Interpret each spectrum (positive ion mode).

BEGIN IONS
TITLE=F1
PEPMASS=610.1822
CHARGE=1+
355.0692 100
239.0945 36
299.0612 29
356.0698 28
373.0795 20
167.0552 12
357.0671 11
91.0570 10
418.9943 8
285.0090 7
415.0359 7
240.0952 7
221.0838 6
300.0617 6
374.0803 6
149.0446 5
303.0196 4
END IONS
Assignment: Reads as siloxane background ion. (p = 0.95). Retention time: 10.1 min.

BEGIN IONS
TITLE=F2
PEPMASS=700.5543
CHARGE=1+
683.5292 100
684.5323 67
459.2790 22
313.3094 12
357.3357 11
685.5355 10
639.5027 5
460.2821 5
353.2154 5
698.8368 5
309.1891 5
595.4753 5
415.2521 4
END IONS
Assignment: Likely formula C36H74O11 ([M+NH4]+, ion C36H78NO11+). (p = 0.86). Retention time: 10.2 min.
Peaks:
- 683.5292 = C36H75O11+ loss of NH3
- 639.5027 = C34H71O10+ loss of C2H7NO
- 595.4753 = C32H67O9+
- 459.2790 = C20H43O11+
- 415.2521 = C18H39O10+
- 357.3357 = C22H45O3+
- 353.2154 = C16H33O8+
- 313.3094 = C20H41O2+
- 309.1891 = C14H29O7+
Structure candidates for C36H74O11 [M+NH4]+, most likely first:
- 0.48 CCCCCCCCCCCCCCCCOCCOCCOCCOCCOCCOCCOCCOCCOCCOCCO
- 0.52 something else

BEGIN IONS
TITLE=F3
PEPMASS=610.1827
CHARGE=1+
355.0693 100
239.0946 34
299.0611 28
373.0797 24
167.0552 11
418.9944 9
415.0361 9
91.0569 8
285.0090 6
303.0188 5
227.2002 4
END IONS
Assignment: Reads as siloxane background ion. (p = 0.95). Retention time: 10.3 min.

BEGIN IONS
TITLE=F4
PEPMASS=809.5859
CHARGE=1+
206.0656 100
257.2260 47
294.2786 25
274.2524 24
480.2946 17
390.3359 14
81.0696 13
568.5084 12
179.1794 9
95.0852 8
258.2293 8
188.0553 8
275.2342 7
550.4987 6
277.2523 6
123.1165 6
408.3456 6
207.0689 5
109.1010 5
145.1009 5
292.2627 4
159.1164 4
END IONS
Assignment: Low-mass fragments fit 123.1165 C9H15+, 109.1010 C8H13+, 95.0852 C7H11+, 81.0696 C6H9+. Retention time: 10.3 min.

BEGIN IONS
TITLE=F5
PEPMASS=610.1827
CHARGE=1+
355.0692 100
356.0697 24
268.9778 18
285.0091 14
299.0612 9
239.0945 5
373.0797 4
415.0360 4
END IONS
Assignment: Reads as siloxane background ion. (p = 0.95). Retention time: 10.3 min.

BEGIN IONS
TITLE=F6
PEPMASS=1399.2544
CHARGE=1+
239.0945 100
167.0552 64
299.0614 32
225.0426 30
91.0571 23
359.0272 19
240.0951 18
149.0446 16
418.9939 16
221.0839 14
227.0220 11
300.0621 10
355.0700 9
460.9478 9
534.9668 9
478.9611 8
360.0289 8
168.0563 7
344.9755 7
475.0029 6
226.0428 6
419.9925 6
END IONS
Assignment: Reads as siloxane background ion. (p = 0.95). Retention time: 10.3 min.

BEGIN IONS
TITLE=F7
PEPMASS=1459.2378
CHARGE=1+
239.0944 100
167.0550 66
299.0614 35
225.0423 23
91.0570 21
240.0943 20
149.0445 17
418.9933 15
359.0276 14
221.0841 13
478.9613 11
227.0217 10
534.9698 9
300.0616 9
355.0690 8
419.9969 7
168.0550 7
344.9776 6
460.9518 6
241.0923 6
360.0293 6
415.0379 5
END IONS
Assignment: Reads as siloxane background ion. (p = 0.95). Retention time: 10.3 min.

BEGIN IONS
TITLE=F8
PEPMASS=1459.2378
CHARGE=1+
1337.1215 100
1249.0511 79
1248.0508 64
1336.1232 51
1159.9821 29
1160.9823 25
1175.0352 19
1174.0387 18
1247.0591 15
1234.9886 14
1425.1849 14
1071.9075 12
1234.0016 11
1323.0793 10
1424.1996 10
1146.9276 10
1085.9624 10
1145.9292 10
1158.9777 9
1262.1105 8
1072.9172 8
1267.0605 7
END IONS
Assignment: Reads as siloxane background ion. This scan alone may not settle the call. (p = 0.93). Retention time: 10.3 min.

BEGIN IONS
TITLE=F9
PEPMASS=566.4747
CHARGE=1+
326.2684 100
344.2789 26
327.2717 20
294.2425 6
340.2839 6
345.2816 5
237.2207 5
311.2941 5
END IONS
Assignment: Likely formula C34H63NO5 ([M+H]+, ion C34H64NO5+). Class: Carboxylic acids and derivatives. This scan alone may not settle the call. (p = 0.92). Retention time: 10.4 min.
Peaks:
- 344.2789 = C19H38NO4+
- 340.2839 = C20H38NO3+
- 326.2684 = C19H36NO3+
- 311.2941 = C20H39O2+
- 294.2425 = C18H32NO2+
- 237.2207 = C16H29O+
Structure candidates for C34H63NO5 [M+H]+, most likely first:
- 0.12 COC(=O)CNC(=O)CC(CCCCCCCCCCC(C)C)OC(=O)CCC=CCCCCCCCC(C)C (in silico)
- 0.88 something else

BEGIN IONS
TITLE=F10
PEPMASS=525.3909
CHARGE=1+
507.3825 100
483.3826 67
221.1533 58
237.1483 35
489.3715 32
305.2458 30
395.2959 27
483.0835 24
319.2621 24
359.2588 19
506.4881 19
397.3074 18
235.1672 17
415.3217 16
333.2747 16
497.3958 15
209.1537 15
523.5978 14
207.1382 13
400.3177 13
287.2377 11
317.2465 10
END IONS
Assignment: Losses from the precursor: CO to 497.3958. Ranked ion formulas (unconfirmed): C32H54NaO4+, score 0.52. Top candidate: [M+Na]+ of C32H54O4. Under C32H54NaO4+: peaks explained: 507.3825 C32H52NaO3+, 497.3958 C31H54NaO3+, 483.3826 C32H51O3+, 415.3217 C27H43O3+, 359.2588 C23H35O3+, 333.2747 C20H38NaO2+, 319.2621 C21H35O2+, 317.2465 C21H33O2+, 287.2377 C20H31O+, 237.1483 C14H21O3+, 235.1672 C13H24NaO2+, 221.1533 C14H21O2+, 209.1537 C13H21O2+, 207.1382 C13H19O2+. Retention time: 10.4 min.

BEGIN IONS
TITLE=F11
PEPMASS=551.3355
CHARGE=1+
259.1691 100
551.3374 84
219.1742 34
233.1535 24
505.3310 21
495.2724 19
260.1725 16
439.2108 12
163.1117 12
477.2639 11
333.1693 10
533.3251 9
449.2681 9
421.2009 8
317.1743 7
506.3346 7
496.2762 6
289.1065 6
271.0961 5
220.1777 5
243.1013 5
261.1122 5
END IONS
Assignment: Likely formula C34H46O6 ([M+H]+, ion C34H47O6+). (p = 0.77). Retention time: 10.4 min.
Peaks:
- 551.3374 = C34H47O6+ precursor
- 533.3251 = C34H45O5+ loss of H2O
- 505.3310 = C33H45O4+ loss of CH2O2
- 495.2724 = C30H39O6+ loss of C4H8
- 477.2639 = C30H37O5+ loss of C4H10O
- 449.2681 = C29H37O4+
- 439.2108 = C26H31O6+
- 421.2009 = C26H29O5+
- 333.1693 = C19H25O5+
- 317.1743 = C19H25O4+
- 289.1065 = C16H17O5+
- 271.0961 = C16H15O4+
- 261.1122 = C15H17O4+
- 259.1691 = C17H23O2+
- 243.1013 = C15H15O3+
- 233.1535 = C15H21O2+
- 219.1742 = C15H23O+
- 163.1117 = C11H15O+

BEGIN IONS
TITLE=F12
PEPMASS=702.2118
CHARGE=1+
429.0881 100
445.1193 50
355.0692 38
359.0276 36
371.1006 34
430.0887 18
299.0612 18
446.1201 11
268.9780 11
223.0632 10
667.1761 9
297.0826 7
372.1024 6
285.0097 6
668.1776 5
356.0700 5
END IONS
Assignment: Reads as siloxane background ion. (p = 0.95). Retention time: 10.5 min.

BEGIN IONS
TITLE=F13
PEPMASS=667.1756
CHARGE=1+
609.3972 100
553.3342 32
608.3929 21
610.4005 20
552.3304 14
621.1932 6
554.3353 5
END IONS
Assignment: Reads as siloxane background ion. This scan alone may not settle the call. (p = 0.93). Retention time: 10.5 min.

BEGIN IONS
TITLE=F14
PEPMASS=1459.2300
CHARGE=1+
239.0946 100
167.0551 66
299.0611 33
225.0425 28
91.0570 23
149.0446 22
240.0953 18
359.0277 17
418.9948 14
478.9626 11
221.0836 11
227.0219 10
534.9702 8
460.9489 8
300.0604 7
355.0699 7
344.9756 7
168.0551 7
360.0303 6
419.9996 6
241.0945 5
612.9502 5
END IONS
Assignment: Reads as siloxane background ion. (p = 0.95). Retention time: 10.5 min.

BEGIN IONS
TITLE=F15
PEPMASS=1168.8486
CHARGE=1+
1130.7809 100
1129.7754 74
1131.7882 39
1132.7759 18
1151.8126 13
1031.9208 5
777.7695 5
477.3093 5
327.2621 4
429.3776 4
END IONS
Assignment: Best ion formula, uncertain: C58H122NO21+. This scan alone may not settle the call. Much of the strong signal is not assigned to this ion. Retention time: 10.6 min.

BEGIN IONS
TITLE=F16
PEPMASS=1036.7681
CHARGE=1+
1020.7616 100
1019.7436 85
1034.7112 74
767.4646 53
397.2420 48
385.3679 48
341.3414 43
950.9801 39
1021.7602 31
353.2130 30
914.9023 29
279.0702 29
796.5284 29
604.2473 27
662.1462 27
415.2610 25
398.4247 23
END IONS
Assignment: Best ion formula, uncertain: C52H110NO18+. This scan alone may not settle the call. Retention time: 10.7 min.

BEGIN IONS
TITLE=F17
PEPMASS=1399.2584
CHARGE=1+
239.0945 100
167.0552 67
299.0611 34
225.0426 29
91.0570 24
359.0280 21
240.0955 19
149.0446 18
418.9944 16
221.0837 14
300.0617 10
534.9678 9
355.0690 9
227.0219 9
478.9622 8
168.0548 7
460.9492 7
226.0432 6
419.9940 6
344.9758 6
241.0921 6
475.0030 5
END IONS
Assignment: Reads as siloxane background ion. (p = 0.95). Retention time: 10.7 min.

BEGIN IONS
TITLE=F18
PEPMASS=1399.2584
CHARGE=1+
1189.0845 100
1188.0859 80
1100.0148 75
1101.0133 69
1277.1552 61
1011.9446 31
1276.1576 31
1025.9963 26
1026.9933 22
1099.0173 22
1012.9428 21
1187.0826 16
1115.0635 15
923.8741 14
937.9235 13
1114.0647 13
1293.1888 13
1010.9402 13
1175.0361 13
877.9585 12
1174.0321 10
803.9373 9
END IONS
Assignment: Reads as siloxane background ion. This scan alone may not settle the call. (p = 0.93). Retention time: 10.7 min.

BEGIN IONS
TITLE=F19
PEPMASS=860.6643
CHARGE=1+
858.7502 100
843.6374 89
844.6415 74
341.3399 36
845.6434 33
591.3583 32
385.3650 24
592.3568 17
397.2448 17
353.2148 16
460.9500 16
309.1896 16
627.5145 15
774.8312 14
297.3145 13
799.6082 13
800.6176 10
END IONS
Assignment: Ion formula C44H94NO14+; adduct and structure open. This scan alone may not settle the call. Retention time: 10.8 min.

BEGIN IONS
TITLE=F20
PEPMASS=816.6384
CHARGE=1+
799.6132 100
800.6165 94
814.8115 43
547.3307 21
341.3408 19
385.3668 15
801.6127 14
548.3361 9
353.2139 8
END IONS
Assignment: Likely formula C42H86O13 ([M+NH4]+, ion C42H90NO13+). Class: Organooxygen compounds. This scan alone may not settle the call. (p = 0.90). Retention time: 10.8 min.
Peaks:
- 799.6132 = C42H87O13+ loss of NH3
- 547.3307 = C24H51O13+
- 385.3668 = C24H49O3+
- 341.3408 = C22H45O2+
Structure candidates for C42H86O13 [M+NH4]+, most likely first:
- 0.30 CCCCCCCCCCCCCCCCCCOCCOCCOCCOCCOCCOCCOCCOCCOCCOCCOCCOCCO
- 0.70 something else

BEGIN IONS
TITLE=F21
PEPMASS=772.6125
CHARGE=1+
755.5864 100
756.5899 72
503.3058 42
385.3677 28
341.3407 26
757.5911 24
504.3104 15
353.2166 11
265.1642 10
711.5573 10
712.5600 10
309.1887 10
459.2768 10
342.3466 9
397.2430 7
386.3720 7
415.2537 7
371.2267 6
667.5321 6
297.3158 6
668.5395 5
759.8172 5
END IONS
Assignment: [M+NH4]+ of C40H82O12; a weak lead is CCCCCCCCCCCCCCCCCCOCCOCCOCCOCCOCCOCCOCCOCCOCCOCCOCCO or something close to it. Class: Organooxygen compounds. This scan alone may not settle the call. (p = 0.67). Retention time: 10.8 min.
Peaks:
- 755.5864 = C40H83O12+ loss of NH3
- 711.5573 = C38H79O11+ loss of C2H7NO
- 667.5321 = C36H75O10+
- 503.3058 = C22H47O12+
- 415.2537 = C18H39O10+
- 397.2430 = C18H37O9+
- 385.3677 = C24H49O3+
- 371.2267 = C16H35O9+
- 353.2166 = C16H33O8+
- 341.3407 = C22H45O2+
- 309.1887 = C14H29O7+
- 297.3158 = C20H41O+
- 265.1642 = C12H25O6+
Structure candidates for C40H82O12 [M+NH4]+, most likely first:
- 0.67 CCCCCCCCCCCCCCCCCCOCCOCCOCCOCCOCCOCCOCCOCCOCCOCCOCCO
- 0.33 something else

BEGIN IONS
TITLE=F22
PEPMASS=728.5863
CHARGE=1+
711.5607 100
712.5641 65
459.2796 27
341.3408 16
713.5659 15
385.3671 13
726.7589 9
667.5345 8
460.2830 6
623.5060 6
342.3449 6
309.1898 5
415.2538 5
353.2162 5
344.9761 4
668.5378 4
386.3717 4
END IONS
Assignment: Likely formula C38H78O11 ([M+NH4]+, ion C38H82NO11+). Class: Organooxygen compounds. This scan alone may not settle the call. (p = 0.92). Retention time: 10.8 min.
Peaks:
- 711.5607 = C38H79O11+ loss of NH3
- 667.5345 = C36H75O10+ loss of C2H7NO
- 623.5060 = C34H71O9+
- 459.2796 = C20H43O11+
- 415.2538 = C18H39O10+
- 385.3671 = C24H49O3+
- 353.2162 = C16H33O8+
- 341.3408 = C22H45O2+
- 309.1898 = C14H29O7+
Structure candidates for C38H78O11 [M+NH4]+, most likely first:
- 0.47 CCCCCCCCCCCCCCCCCCOCCOCCOCCOCCOCCOCCOCCOCCOCCOCCO
- 0.53 something else

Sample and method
Species: Ostreopsis
MS platform: LTQ Orbitrap Elite
Method: HCD 25 fragmentation
Material: culture supernatant
Extract: PPL solid phase extraction at pH 8
Data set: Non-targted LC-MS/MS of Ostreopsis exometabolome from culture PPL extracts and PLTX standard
